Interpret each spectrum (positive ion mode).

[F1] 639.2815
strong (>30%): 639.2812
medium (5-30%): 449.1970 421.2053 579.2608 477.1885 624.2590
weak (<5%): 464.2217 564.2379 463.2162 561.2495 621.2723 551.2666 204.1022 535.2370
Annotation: Mass differences fit H2O to 621.2723. Likely formula C36H38N4O7 ([M+H]+, ion C36H39N4O7+). Class: Tetrapyrroles and derivatives. Estimated probability 0.80. Energy setting: 27.5.

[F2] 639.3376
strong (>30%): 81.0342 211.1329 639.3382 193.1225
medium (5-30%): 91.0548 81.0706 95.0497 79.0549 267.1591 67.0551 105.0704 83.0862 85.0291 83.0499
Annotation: Peaks explained: 211.1329 C12H19O3+, 193.1225 C12H17O2+, 91.0548 C7H7+, 81.0342 C5H5O+. Tentative composition C33H51O12+. Estimated probability 0.81. Energy setting: 27.5.

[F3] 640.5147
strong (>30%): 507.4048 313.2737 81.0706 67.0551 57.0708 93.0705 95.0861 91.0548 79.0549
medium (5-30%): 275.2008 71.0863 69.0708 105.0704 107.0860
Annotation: Main product ions: 507.4048 C31H55O5+, 95.0861 C7H11+, 93.0705 C7H9+, 81.0706 C6H9+, 67.0551 C5H7+, 57.0708 C4H9+. Likely formula C37H66O7 ([M+NH4]+, ion C37H70NO7+). Estimated probability 0.74. Energy setting: 27.5.

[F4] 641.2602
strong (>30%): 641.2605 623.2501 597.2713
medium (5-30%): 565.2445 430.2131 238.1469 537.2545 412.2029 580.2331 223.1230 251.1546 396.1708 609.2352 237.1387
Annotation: Mass differences fit CH4O to 609.2352, CO2 to 597.2713. Main product ions: 597.2713 C34H37N4O6+, 430.2131 C26H28N3O3+. Likely formula C35H36N4O8 ([M+H]+, ion C35H37N4O8+). Class: Tetrapyrroles and derivatives. Estimated probability 0.98. Energy setting: 27.5.

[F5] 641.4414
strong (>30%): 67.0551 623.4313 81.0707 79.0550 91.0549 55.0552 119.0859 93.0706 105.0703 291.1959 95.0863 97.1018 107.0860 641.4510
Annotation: Small ions: 119.0859 C9H11+, 93.0706 C7H9+, 91.0549 C7H7+, 81.0707 C6H9+, 79.0550 C6H7+. Often a marker: 91.0549 (benzyl or tropylium); isomers are possible. Energy setting: 27.5.

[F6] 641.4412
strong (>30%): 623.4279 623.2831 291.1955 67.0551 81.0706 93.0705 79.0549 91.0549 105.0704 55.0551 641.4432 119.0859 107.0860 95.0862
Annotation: Small ions: 105.0704 C8H9+, 93.0705 C7H9+, 91.0549 C7H7+, 81.0706 C6H9+, 79.0549 C6H7+. Often a marker: 91.0549 (benzyl or tropylium); isomers are possible. Energy setting: 27.5.

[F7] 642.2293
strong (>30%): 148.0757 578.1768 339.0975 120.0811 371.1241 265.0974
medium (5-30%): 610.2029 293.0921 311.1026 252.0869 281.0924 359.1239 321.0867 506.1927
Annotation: Small ions: 148.0757 C9H10NO+, 120.0811 C8H10N+. Often a marker: 120.0811 (phenylalanine immonium); isomers are possible. Energy setting: 27.5.

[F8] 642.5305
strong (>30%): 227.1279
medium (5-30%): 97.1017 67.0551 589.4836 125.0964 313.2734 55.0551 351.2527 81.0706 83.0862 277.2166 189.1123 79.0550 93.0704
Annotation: Fragments: 227.1279 C12H19O4+, 97.1017 C7H13+, 67.0551 C5H7+. Likely formula C37H68O7 ([M+NH4]+, ion C37H72NO7+). Estimated probability 0.79. Energy setting: 27.5.

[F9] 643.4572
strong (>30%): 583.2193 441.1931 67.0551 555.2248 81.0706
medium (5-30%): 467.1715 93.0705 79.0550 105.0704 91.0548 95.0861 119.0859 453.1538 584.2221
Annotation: Fragments: 93.0705 C7H9+, 81.0706 C6H9+, 67.0551 C5H7+. Tentative composition C39H63O7+. Estimated probability 0.61. Energy setting: 27.5.

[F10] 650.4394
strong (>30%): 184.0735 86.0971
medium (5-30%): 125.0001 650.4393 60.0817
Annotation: Fragments: 184.0735 C5H15NO4P+, 125.0001 C2H6O4P+, 86.0971 C5H12N+, 60.0817 C3H10N+. Probably PC 25:1;O, C33H65NO9P, as [M]+. Estimated probability 0.70. Energy setting: 27.5.

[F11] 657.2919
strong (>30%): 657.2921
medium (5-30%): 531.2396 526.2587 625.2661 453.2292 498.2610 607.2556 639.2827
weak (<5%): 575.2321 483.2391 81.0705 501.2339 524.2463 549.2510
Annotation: Mass differences fit H2O to 639.2827. Assigned ions: 639.2827 C36H39N4O7+, 625.2661 C35H37N4O7+, 607.2556 C35H35N4O6+, 498.2610 C27H36N3O6+, 483.2391 C28H35O7+, 81.0705 C6H9+. Likely formula C36H40N4O8 ([M+H]+, ion C36H41N4O8+). Estimated probability 0.75. Energy setting: 27.5.
Chance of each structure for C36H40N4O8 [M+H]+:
- 0.18 Cc1c2[nH]c(c1CCC(=O)O)C=c1[nH]c(c(CCC(=O)O)c1C)=Cc1[nH]c(c(CCC(=O)O)c1C)C=c1[nH]c(c(CCC(=O)O)c1C)=C2
- 0.05 Cc1c2[nH]c(c1CCC(=O)O)C=c1[nH]c(c(CCC(=O)O)c1C)=Cc1[nH]c(c(C)c1CCC(=O)O)C=c1[nH]c(c(CCC(=O)O)c1C)=C2
- 0.77 something else

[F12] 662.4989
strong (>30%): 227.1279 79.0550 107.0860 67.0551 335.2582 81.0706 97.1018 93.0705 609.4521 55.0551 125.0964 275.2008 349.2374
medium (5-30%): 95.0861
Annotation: Fragments: 227.1279 C12H19O4+, 107.0860 C8H11+, 79.0550 C6H7+. Tentative composition C39H68NO7+. Estimated probability 0.59. Energy setting: 27.5.

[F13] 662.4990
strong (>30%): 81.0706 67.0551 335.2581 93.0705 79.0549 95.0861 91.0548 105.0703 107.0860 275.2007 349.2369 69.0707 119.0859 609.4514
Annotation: Assigned ions: 95.0861 C7H11+, 93.0705 C7H9+, 91.0548 C7H7+, 81.0706 C6H9+, 79.0549 C6H7+, 67.0551 C5H7+. Tentative composition C39H68NO7+. Estimated probability 0.59. Energy setting: 27.5.

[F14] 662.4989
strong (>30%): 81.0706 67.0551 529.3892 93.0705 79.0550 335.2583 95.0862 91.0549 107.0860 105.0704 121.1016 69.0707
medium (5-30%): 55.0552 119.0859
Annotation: Tentative composition C39H68NO7+. Estimated probability 0.59. Energy setting: 27.5.

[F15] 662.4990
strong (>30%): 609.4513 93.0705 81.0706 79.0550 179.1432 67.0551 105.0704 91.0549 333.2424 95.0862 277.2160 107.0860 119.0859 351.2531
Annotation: Main product ions: 179.1432 C12H19O+, 93.0705 C7H9+, 81.0706 C6H9+, 79.0550 C6H7+. Tentative composition C39H68NO7+. Estimated probability 0.56. Energy setting: 27.5.

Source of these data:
Species named by the depositors: Canna indica
Instrument: Q Exactive
Data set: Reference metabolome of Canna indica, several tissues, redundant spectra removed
